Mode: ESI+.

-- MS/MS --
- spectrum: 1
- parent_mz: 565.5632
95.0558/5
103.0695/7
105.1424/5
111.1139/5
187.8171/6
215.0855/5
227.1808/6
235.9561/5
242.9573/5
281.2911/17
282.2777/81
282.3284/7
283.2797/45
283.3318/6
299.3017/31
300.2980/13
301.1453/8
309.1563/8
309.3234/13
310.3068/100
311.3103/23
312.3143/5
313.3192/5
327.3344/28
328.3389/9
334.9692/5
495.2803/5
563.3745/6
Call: Tentative composition C36H73N2O2+. Much of the strong signal is not assigned to this ion. Eluted at 10.6 min.

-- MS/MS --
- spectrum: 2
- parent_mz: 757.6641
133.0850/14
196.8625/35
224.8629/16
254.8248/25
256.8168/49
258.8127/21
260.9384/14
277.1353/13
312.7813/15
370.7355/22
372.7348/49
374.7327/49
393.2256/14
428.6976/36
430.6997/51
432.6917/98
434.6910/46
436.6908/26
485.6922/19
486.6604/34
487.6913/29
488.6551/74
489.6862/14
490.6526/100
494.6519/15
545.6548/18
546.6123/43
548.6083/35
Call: Tentative composition C47H90NaO5+. Another ion of the same compound would help confirm this. Much of the strong signal is not assigned to this ion. Eluted at 10.8 min.

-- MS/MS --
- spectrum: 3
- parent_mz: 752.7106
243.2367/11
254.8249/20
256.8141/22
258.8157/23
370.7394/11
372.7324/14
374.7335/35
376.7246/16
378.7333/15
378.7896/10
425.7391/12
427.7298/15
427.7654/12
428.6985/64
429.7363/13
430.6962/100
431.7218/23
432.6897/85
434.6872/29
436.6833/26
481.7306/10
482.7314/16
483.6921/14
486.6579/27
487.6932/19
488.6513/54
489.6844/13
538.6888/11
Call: Tentative composition C47H94NO5+. A better scan would help confirm this. Much of the strong signal is not assigned to this ion. Eluted at 10.9 min.

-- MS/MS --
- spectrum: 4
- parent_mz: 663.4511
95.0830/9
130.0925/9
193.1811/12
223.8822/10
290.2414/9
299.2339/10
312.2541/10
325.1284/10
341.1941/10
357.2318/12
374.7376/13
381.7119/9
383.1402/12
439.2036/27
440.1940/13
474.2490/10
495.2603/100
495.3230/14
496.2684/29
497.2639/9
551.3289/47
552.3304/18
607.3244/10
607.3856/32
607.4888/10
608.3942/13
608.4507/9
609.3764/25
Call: C42H64O4P+; most likely C42H63O4P as [M+H]+. No structure assigned. Much of the strong signal is not assigned to this ion. Eluted at 11.1 min.

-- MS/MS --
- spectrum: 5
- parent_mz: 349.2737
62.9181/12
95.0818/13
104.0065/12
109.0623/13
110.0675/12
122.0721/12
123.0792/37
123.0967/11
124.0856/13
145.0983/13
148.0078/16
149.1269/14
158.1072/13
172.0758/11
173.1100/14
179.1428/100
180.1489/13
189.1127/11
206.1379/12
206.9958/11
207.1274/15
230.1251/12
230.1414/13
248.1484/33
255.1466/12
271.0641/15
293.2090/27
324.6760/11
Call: Tentative composition C22H37O3+. Much of the strong signal is not assigned to this ion. Eluted at 11.2 min.

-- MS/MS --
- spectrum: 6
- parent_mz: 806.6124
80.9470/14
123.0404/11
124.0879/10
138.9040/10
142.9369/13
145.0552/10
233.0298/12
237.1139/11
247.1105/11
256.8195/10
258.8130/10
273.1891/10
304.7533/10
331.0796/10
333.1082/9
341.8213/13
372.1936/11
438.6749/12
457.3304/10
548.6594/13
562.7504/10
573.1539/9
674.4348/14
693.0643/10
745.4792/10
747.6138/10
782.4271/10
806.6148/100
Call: Tentative composition C45H85NNaO9+. Another ion of the same compound would help confirm this. Eluted at 11.3 min.

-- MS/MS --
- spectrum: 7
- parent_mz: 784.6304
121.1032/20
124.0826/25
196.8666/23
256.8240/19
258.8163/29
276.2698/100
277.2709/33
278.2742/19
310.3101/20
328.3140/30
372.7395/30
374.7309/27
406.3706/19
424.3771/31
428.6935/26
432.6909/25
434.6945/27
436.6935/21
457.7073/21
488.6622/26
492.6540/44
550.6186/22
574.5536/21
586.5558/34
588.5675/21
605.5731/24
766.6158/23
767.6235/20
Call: Tentative composition C45H86NO9+. Much of the strong signal is not assigned to this ion. Eluted at 11.3 min.

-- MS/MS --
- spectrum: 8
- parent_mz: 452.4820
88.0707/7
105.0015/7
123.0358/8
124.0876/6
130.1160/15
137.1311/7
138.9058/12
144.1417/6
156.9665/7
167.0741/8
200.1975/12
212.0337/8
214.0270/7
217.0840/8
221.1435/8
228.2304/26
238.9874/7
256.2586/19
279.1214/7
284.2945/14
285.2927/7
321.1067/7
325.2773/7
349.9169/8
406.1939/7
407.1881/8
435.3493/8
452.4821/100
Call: Tentative composition C30H62NO+. Eluted at 11.9 min.

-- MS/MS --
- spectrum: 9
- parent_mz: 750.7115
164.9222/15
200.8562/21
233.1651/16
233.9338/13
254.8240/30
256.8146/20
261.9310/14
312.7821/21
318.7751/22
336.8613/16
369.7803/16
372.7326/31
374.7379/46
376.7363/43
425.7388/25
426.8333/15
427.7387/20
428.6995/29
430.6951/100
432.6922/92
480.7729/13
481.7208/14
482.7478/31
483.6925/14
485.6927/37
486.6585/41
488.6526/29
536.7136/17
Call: Tentative composition C51H92NO2+. Much of the strong signal is not assigned to this ion. Eluted at 12.1 min.

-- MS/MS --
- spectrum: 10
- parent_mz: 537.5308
138.9007/6
159.0825/6
162.9926/6
197.1276/9
211.0930/6
248.9843/6
252.9776/6
254.8250/13
256.2511/8
256.8147/7
268.3038/9
270.8006/6
277.1179/6
281.2915/11
282.2771/100 <C18H36NO+>
283.2806/37
283.3507/8
288.9361/7
299.3030/18
300.3025/11
300.8045/6
312.3108/8
342.2125/6
351.1585/6
356.9563/8
399.2985/5
483.2906/5
520.2979/6
Call: Tentative composition C34H69N2O2+. A better scan would help confirm this. Eluted at 12.2 min.
Possible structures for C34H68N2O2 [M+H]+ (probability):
- N-[2-(hexadecanoylamino)ethyl]hexadecanamide, CCCCCCCCCCCCCCCC(=O)NCCNC(=O)CCCCCCCCCCCCCCC 0.15
- other 0.85

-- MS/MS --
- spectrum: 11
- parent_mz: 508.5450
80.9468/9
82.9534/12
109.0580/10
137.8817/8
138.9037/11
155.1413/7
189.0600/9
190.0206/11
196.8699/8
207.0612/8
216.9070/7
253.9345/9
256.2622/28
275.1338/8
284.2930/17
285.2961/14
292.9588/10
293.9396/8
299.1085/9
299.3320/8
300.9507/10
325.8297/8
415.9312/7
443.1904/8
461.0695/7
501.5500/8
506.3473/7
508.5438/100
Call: Tentative composition C34H70NO+. Eluted at 12.6 min.

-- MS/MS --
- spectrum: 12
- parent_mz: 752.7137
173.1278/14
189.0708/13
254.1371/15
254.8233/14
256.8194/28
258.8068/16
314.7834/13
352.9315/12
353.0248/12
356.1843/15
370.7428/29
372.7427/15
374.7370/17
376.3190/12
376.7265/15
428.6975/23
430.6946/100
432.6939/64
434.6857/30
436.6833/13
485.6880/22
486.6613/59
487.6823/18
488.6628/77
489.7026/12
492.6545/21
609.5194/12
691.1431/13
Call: Tentative composition C47H94NO5+. Much of the strong signal is not assigned to this ion. Eluted at 12.8 min.

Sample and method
Species: Porites
MS platform: maXis
Study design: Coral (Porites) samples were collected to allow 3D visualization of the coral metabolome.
Sample: material: coral tissue
Project: 3D Coral Metabolomics
